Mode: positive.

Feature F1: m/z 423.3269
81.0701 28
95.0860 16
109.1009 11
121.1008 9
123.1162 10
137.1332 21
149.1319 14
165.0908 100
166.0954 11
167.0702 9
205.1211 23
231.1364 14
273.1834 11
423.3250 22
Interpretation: Ion formula probably C29H43O2+. Class: Prenol lipids. (p = 0.90). Retention 784 s.
Structure candidates, most likely first: Vatiquinone, CC(C)=CCCC(C)=CCCC(C)=CCCC(C)(O)CCC1=C(C)C(=O)C(C)=C(C)C1=O as [M+H-H2O]+, p=0.25 | CC(C)=CCCC(C)=CC=CC(C)=CCCC1(C)CCc2c(C)c(O)c(C)c(C)c2O1 as [M+H]+, p=0.17 | something else, p=0.58
Peaks: 81.0701 C6H9+ | 95.0860 C7H11+ | 109.1009 C8H13+ | 165.0908 C10H13O2+ | 205.1211 C13H17O2+ | 231.1364 C15H19O2+ (C14H24 lost) | 273.1834 C18H25O2+ (C11H18 lost) | 423.3250 C29H43O2+ (precursor)

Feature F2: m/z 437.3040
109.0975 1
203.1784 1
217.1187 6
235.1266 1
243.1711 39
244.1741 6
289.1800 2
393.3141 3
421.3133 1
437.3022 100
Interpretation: Ion C27H42NaO3+, likely [M+Na]+ of C27H42O3; structure open. (p = 0.83). Retention 789 s.
Peaks: 217.1187 C12H18NaO2+ | 243.1711 C15H24NaO+ (C12H18O2 lost) | 289.1800 C18H25O3+ (C9H17Na lost) | 437.3022 C27H42NaO3+ (precursor)

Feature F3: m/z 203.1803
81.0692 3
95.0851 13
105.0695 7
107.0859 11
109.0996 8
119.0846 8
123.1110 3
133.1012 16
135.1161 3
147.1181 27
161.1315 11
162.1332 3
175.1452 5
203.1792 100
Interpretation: The ion is C15H23+. (p = 1.00). Retention 789 s.
Peaks: 81.0692 C6H9+ (C9H14 lost) | 95.0851 C7H11+ (C8H12 lost) | 105.0695 C8H9+ (C7H14 lost) | 107.0859 C8H11+ (C7H12 lost) | 119.0846 C9H11+ (C6H12 lost) | 133.1012 C10H13+ (C5H10 lost) | 161.1315 C12H17+ (C3H6 lost) | 203.1792 C15H23+ (precursor)

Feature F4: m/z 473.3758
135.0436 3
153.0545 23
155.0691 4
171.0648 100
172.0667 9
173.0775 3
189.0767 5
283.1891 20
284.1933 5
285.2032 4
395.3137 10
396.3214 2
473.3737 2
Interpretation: Fragments with one fitting formula: 153.0545 C8H9O3+. Candidate ion formulas, none certain: C27H54O4P+ (score 0.27, explains 64%). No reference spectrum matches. Retention 792 s.

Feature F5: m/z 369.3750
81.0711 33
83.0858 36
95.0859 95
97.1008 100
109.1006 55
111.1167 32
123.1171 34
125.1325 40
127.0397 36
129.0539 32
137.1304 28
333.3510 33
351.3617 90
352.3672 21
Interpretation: Ion C24H49O2+, likely [M+H]+ of C24H48O2; structure open. Class: Fatty Acyls. (p = 0.85). Retention 794 s.
Peaks: 83.0858 C6H11+ | 95.0859 C7H11+ | 97.1008 C7H13+ | 109.1006 C8H13+ | 111.1167 C8H15+ | 125.1325 C9H17+ | 333.3510 C24H45+ (2 H2O lost) | 351.3617 C24H47O+ (H2O lost)

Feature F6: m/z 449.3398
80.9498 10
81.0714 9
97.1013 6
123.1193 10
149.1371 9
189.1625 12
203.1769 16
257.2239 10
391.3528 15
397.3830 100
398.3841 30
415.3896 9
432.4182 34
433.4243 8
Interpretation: Ion formula probably C29H46NaO2+. Another ion of the same compound would help confirm this. Much of the strong signal is not assigned to this ion. Retention 797 s.

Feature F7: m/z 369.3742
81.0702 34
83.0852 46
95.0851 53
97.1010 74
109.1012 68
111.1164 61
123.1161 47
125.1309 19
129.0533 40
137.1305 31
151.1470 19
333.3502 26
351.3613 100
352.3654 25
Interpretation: Ion C24H49O2+, likely [M+H]+ of C24H48O2; structure open. Class: Fatty Acyls. (p = 0.85). Retention 797 s.
Peaks: 81.0702 C6H9+ | 83.0852 C6H11+ | 95.0851 C7H11+ | 97.1010 C7H13+ | 109.1012 C8H13+ | 111.1164 C8H15+ | 151.1470 C11H19+ | 333.3502 C24H45+ (2 H2O lost) | 351.3613 C24H47O+ (H2O lost)

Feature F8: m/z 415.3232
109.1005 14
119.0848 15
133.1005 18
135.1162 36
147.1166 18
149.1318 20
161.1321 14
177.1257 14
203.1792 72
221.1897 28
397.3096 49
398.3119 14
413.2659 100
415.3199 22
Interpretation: The ion is C27H43O3+. (p = 0.99). Retention 803 s.
Peaks: 109.1005 C8H13+ | 119.0848 C9H11+ | 133.1005 C10H13+ | 147.1166 C11H15+ | 161.1321 C12H17+ | 177.1257 C12H17O+ | 203.1792 C15H23+ | 221.1897 C15H25O+ (C12H18O2 lost) | 397.3096 C27H41O2+ (H2O lost) | 415.3199 C27H43O3+ (precursor)

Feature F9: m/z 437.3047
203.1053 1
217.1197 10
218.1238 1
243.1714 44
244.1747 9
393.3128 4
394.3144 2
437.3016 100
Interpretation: Ion C27H42NaO3+, likely [M+Na]+ of C27H42O3; structure open. (p = 0.84). Retention 805 s.
Peaks: 217.1197 C12H18NaO2+ | 243.1714 C15H24NaO+ (C12H18O2 lost) | 393.3128 C26H42NaO+ (CO2 lost) | 437.3016 C27H42NaO3+ (precursor)

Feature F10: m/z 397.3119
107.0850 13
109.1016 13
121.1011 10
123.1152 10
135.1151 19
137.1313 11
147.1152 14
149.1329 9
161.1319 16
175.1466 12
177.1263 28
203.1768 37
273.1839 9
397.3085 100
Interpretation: Ion formula probably C27H41O2+. Retention 805 s.

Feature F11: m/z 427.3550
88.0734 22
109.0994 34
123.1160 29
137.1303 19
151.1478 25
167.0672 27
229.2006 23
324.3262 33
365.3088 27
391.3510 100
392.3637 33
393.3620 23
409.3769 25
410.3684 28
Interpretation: The ion is C24H47N2O4+. Another ion of the same compound would help confirm this. Much of the strong signal is not assigned to this ion. Retention 807 s.

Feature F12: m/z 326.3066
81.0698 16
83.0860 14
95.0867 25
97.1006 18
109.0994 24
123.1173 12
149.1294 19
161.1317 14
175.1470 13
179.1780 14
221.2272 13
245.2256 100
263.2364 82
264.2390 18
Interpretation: Ion C20H40NO2+, likely [M+NH4]+ of C20H36O2; structure open. Class: Fatty Acyls. (p = 0.77). Retention 807 s.
Peaks: 81.0698 C6H9+ | 83.0860 C6H11+ | 97.1006 C7H13+ | 161.1317 C12H17+ (C8H23NO2 lost) | 175.1470 C13H19+ (C7H21NO2 lost) | 179.1780 C13H23+ (C7H17NO2 lost) | 245.2256 C18H29+ (C2H11NO2 lost) | 263.2364 C18H31O+ (C2H9NO lost)

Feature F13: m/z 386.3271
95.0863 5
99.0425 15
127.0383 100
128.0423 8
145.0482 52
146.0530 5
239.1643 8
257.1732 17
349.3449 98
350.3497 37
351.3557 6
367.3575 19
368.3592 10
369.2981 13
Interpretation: Ion formula probably C22H44NO4+. Another ion of the same compound would help confirm this. (p = 0.69). Retention 808 s.
Peaks: 127.0383 C6H7O3+ | 145.0482 C6H9O4+ | 257.1732 C14H25O4+ (C8H19N lost) | 369.2981 C22H41O4+ (NH3 lost)

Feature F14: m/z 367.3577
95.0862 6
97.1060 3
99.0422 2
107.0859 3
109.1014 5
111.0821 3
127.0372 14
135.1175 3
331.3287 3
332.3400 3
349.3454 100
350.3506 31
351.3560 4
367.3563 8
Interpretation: Ion C24H47O2+, likely [M+H]+ of C24H46O2; structure open. (p = 0.85). Retention 811 s.
Peaks: 109.1014 C8H13+ | 349.3454 C24H45O+ (H2O lost) | 367.3563 C24H47O2+ (precursor)

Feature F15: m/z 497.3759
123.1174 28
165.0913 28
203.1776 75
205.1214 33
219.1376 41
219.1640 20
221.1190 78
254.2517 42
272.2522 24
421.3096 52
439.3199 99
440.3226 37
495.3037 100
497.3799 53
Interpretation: Fragments with one fitting formula: 165.0913 C10H13O2+. No confident formula. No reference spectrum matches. Retention 814 s.

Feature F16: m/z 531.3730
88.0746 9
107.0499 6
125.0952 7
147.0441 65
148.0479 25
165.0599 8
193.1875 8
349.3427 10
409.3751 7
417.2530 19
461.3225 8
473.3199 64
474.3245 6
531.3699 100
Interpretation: Fragments with one fitting formula: 88.0746 C4H10NO+. No confident formula. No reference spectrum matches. Retention 814 s.

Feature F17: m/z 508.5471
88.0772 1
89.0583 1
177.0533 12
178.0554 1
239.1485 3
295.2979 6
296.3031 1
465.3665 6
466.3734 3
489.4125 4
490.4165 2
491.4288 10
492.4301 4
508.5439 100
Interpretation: No confident formula. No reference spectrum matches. Retention 820 s.

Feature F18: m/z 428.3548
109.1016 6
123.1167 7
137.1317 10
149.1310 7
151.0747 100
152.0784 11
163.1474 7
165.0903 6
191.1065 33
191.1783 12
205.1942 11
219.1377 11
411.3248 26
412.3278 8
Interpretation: [M+NH4]+ of C28H42O2; probably gamma-Tocotrienol, CC(C)=CCCC(C)=CCCC(C)=CCCC1(C)CCc2cc(O)c(C)c(C)c2O1 or a near isomer. (p = 0.78). Retention 821 s.
Structure candidates for C28H42O2 [M+NH4]+, most likely first: gamma-Tocotrienol, CC(C)=CCCC(C)=CCCC(C)=CCCC1(C)CCc2cc(O)c(C)c(C)c2O1, p=0.18 | beta-Tocotrienol, CC(C)=CCCC(C)=CCCC(C)=CCCC1(C)CCc2c(C)c(O)cc(C)c2O1, p=0.18 | CC(C)=CCCC(C)=CCCC(C)=CCCC1(C)CCc2c(cc(C)c(O)c2C)O1, p=0.04 | COc1ccc2c(c1C)CCC(C)(CCC=C(C)CCC=C(C)CCC=C(C)C)O2, p=0.03 | something else, p=0.57
Peaks: 109.1016 C8H13+ | 137.1317 C10H17+ | 151.0747 C9H11O2+ | 163.1474 C12H19+ | 165.0903 C10H13O2+ | 191.1065 C12H15O2+ | 191.1783 C14H23+ | 205.1942 C15H25+ | 219.1377 C14H19O2+ | 411.3248 C28H43O2+ (NH3 lost)

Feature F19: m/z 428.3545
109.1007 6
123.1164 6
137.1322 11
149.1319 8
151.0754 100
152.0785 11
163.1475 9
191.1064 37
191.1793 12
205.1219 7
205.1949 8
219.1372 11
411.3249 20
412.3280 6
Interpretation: [M+NH4]+ of C28H42O2; probably gamma-Tocotrienol, CC(C)=CCCC(C)=CCCC(C)=CCCC1(C)CCc2cc(O)c(C)c(C)c2O1 or a near isomer. (p = 0.78). Retention 822 s.
Structure candidates for C28H42O2 [M+NH4]+, most likely first: gamma-Tocotrienol, CC(C)=CCCC(C)=CCCC(C)=CCCC1(C)CCc2cc(O)c(C)c(C)c2O1, p=0.18 | beta-Tocotrienol, CC(C)=CCCC(C)=CCCC(C)=CCCC1(C)CCc2c(C)c(O)cc(C)c2O1, p=0.18 | CC(C)=CCCC(C)=CCCC(C)=CCCC1(C)CCc2c(cc(C)c(O)c2C)O1, p=0.04 | COc1ccc2c(c1C)CCC(C)(CCC=C(C)CCC=C(C)CCC=C(C)C)O2, p=0.03 | something else, p=0.57
Peaks: 109.1007 C8H13+ | 137.1322 C10H17+ | 151.0754 C9H11O2+ | 163.1475 C12H19+ | 191.1064 C12H15O2+ | 191.1793 C14H23+ | 205.1219 C13H17O2+ | 205.1949 C15H25+ | 219.1372 C14H19O2+ | 411.3249 C28H43O2+ (NH3 lost)

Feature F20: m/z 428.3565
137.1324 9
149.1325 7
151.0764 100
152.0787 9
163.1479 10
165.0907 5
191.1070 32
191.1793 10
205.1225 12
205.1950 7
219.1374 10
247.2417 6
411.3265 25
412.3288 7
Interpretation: The ion is C28H46NO2+. Retention 824 s.

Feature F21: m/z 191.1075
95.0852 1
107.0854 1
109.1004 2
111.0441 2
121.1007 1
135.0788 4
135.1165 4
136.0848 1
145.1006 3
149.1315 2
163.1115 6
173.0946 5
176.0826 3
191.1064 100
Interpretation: Ion C12H15O2+, likely [M+H]+ of C12H14O2; structure open. (p = 0.87). Retention 825 s.
Peaks: 95.0852 C7H11+ (C5H4O2 lost) | 107.0854 C8H11+ (C4H4O2 lost) | 109.1004 C8H13+ (C4H2O2 lost) | 111.0441 C6H7O2+ (C6H8 lost) | 145.1006 C11H13+ (CH2O2 lost) | 163.1115 C11H15O+ (CO lost) | 173.0946 C12H13O+ (H2O lost) | 176.0826 C11H12O2+• | 191.1064 C12H15O2+ (precursor)

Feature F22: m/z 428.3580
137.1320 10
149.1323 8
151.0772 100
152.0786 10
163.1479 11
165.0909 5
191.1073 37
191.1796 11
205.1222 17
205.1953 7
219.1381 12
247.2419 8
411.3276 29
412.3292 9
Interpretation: Precursor loses NH3 to 411.3276. Fragments with one fitting formula: 163.1479 C12H19+, 137.1320 C10H17+. No confident formula. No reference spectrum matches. Retention 826 s.

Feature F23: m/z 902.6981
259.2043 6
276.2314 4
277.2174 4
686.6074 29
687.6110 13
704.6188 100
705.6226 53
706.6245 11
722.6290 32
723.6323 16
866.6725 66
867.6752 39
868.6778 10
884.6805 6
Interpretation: Precursor loses 2 H2O to 866.6725, C6H12O6 to 722.6290. No confident formula. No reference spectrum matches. Retention 826 s.

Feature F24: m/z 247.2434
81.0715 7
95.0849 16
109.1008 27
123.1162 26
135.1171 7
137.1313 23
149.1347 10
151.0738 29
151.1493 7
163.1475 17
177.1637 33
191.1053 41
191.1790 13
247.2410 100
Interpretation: Ion formula probably C18H31+. (p = 0.78). Retention 827 s.
Peaks: 95.0849 C7H11+ (C11H20 lost) | 109.1008 C8H13+ (C10H18 lost) | 137.1313 C10H17+ (C8H14 lost) | 163.1475 C12H19+ (C6H12 lost) | 177.1637 C13H21+ (C5H10 lost) | 191.1790 C14H23+ (C4H8 lost) | 247.2410 C18H31+ (precursor)

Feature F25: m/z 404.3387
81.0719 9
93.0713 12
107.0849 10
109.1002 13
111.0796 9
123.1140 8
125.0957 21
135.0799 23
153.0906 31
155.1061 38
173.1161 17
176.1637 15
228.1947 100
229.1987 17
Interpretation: Ion formula probably C22H46NO5+. (p = 0.51). Retention 830 s.
Peaks: 107.0849 C8H11+ | 109.1002 C8H13+ | 111.0796 C7H11O+ | 125.0957 C8H13O+ | 135.0799 C9H11O+ | 153.0906 C9H13O2+ | 155.1061 C9H15O2+ | 173.1161 C9H17O3+ | 176.1637 C9H22NO2+ | 228.1947 C13H26NO2+ (C9H20O3 lost)

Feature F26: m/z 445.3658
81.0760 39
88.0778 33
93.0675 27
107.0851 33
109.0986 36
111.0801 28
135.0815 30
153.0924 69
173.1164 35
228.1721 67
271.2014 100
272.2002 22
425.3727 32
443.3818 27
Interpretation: Fragments with one fitting formula: 111.0801 C7H11O+, 107.0851 C8H11+. No confident formula. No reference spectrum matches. Retention 831 s.

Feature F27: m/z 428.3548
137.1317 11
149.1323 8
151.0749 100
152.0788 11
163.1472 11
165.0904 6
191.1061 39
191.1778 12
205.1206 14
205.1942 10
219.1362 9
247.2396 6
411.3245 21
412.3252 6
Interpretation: [M+NH4]+ of C28H42O2; probably gamma-Tocotrienol, CC(C)=CCCC(C)=CCCC(C)=CCCC1(C)CCc2cc(O)c(C)c(C)c2O1 or a near isomer. (p = 0.78). Retention 831 s.
Structure candidates for C28H42O2 [M+NH4]+, most likely first: gamma-Tocotrienol, CC(C)=CCCC(C)=CCCC(C)=CCCC1(C)CCc2cc(O)c(C)c(C)c2O1, p=0.18 | beta-Tocotrienol, CC(C)=CCCC(C)=CCCC(C)=CCCC1(C)CCc2c(C)c(O)cc(C)c2O1, p=0.18 | CC(C)=CCCC(C)=CCCC(C)=CCCC1(C)CCc2c(cc(C)c(O)c2C)O1, p=0.04 | COc1ccc2c(c1C)CCC(C)(CCC=C(C)CCC=C(C)CCC=C(C)C)O2, p=0.03 | something else, p=0.57
Peaks: 137.1317 C10H17+ | 151.0749 C9H11O2+ | 163.1472 C12H19+ | 165.0904 C10H13O2+ | 191.1061 C12H15O2+ | 191.1778 C14H23+ | 205.1206 C13H17O2+ | 205.1942 C15H25+ | 219.1362 C14H19O2+ | 411.3245 C28H43O2+ (NH3 lost)

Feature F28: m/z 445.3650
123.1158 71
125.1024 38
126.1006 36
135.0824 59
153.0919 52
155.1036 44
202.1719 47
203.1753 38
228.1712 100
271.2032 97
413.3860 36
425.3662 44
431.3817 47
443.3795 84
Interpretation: No confident formula. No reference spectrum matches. Retention 832 s.

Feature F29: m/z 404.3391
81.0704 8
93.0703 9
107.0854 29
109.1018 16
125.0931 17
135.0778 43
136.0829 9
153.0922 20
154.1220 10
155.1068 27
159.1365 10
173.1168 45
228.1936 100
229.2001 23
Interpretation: Fragments with one fitting formula: 173.1168 C9H17O3+, 155.1068 C9H15O2+, 107.0854 C8H11+, 93.0703 C7H9+, 81.0704 C6H9+. No confident formula. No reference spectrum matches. Retention 832 s.

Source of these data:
Organism or sample type: Euphorbia hirta
MS platform: Maxis II q-TOF
Preparation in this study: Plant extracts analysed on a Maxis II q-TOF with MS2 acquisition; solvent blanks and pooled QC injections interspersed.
Material: stem
Title: Various plant parts
